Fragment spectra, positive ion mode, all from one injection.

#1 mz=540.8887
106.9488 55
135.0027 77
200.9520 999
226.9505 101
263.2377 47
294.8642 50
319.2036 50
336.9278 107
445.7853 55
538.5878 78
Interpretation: Reads as inorganic or metal-containing ion. Estimated probability 0.80. Observed at 9.2 min.

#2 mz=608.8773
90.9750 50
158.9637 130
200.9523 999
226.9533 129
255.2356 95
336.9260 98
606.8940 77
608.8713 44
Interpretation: Reads as inorganic or metal-containing ion. Estimated probability 0.80. Observed at 10.1 min.

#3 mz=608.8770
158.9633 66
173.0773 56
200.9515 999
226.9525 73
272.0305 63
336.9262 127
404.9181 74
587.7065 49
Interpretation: Reads as inorganic or metal-containing ion. Estimated probability 0.80. Observed at 9.2 min.

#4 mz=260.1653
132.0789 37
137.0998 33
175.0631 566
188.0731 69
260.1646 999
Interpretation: Tentatively 2-heptyl-3-hydroxy-4(1H)-Quinolone, CCCCCCCc1nc2ccccc2c(O)c1O (C16H21NO2, [M+H]+). Estimated probability 0.65. Observed at 9.4 min.
Annotated peaks: 175.0631: C10H9NO2+•; 260.1646: precursor
Possible structures for C16H21NO2 [M+H]+ (probability): 2-heptyl-3-hydroxy-4(1H)-Quinolone, CCCCCCCc1nc2ccccc2c(O)c1O: 65%; none of these: 35%

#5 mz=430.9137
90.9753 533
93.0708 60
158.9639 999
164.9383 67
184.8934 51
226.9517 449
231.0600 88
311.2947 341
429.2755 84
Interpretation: Reads as salt cluster ion (C6H6O12Na7+). Estimated probability 0.84. Observed at 10.0 min.

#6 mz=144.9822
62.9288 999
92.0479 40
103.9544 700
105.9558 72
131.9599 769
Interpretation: Reads as inorganic or metal-containing ion. Estimated probability 0.80. Observed at 10.2 min.

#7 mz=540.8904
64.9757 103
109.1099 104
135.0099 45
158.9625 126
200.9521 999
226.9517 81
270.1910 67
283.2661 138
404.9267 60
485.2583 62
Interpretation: Reads as inorganic or metal-containing ion. Estimated probability 0.80. Observed at 9.2 min.

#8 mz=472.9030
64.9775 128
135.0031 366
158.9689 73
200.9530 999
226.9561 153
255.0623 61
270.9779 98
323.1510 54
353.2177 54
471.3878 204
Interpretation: Reads as inorganic or metal-containing ion. Estimated probability 0.80. Observed at 10.1 min.

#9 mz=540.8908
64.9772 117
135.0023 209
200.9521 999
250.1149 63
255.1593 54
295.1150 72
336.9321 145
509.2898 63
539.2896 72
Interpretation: Reads as inorganic or metal-containing ion. Estimated probability 0.80. Observed at 9.2 min.

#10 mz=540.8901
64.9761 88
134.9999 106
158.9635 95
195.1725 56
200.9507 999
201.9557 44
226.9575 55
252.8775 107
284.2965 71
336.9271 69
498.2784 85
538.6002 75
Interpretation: Reads as inorganic or metal-containing ion. Estimated probability 0.80. Observed at 9.5 min.

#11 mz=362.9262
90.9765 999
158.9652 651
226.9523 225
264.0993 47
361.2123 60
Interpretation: Reads as inorganic or metal-containing ion. Estimated probability 0.80. Observed at 10.1 min.

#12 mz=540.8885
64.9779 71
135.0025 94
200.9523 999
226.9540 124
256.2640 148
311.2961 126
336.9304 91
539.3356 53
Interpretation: Reads as inorganic or metal-containing ion. Estimated probability 0.80. Observed at 9.9 min.

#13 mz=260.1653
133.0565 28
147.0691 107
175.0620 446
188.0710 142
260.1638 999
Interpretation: Tentatively 2-heptyl-3-hydroxy-4(1H)-Quinolone, CCCCCCCc1nc2ccccc2c(O)c1O or a related isomer (C16H21NO2, [M+H]+). Estimated probability 0.58. Observed at 9.4 min.
Annotated peaks: 175.0620: C10H9NO2+•; 188.0710: C11H10NO2+; 260.1638: precursor
Possible structures for C16H21NO2 [M+H]+ (probability): 2-heptyl-3-hydroxy-4(1H)-Quinolone, CCCCCCCc1nc2ccccc2c(O)c1O: 32%; 2-heptan-2-yl-3-hydroxy-1H-quinolin-4-one, CCCCCC(C)c1[nH]c2ccccc2c(=O)c1O: 5%; none of these: 63%

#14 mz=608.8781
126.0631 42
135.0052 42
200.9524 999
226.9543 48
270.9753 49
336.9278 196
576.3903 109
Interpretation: Reads as inorganic or metal-containing ion. Estimated probability 0.80. Observed at 9.6 min.

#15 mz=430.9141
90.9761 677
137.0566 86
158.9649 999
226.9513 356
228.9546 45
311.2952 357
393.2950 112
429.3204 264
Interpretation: Reads as salt cluster ion (C6H6O12Na7+). Estimated probability 0.84. Observed at 10.4 min.

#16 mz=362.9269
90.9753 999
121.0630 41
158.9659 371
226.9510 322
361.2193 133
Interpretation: Reads as salt cluster ion (C2H9O10SNa6+). Estimated probability 0.97. Observed at 10.0 min.

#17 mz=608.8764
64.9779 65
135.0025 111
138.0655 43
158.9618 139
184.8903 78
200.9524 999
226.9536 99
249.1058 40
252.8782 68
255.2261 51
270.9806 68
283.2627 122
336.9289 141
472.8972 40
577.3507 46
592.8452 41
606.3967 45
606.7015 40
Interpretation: Reads as inorganic or metal-containing ion. Estimated probability 0.80. Observed at 10.1 min.

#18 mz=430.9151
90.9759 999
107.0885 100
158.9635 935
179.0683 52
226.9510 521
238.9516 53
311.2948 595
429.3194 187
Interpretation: Reads as salt cluster ion (C6H6O12Na7+). Estimated probability 0.84. Observed at 10.0 min.

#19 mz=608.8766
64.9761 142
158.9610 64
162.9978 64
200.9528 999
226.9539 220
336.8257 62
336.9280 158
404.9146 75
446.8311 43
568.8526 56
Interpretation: Reads as inorganic or metal-containing ion. Estimated probability 0.80. Observed at 9.3 min.

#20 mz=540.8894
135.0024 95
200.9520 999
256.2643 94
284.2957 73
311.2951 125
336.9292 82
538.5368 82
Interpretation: Reads as inorganic or metal-containing ion. Estimated probability 0.80. Observed at 9.9 min.

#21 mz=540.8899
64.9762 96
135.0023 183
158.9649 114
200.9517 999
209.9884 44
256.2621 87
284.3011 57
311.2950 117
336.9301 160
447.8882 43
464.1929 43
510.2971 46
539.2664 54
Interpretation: Reads as inorganic or metal-containing ion. Estimated probability 0.80. Observed at 9.8 min.

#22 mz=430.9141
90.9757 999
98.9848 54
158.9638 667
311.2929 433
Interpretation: Reads as inorganic or metal-containing ion. Estimated probability 0.65. Observed at 9.7 min.

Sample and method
Species: Pseudomonas aeruginosa
MS platform: impact HD
Medium: dialyzed mucin SCFM2 artificial sputum medium
Time: 48 h
Material: culture in artificial sputum medium
Strain: PAO1
Study: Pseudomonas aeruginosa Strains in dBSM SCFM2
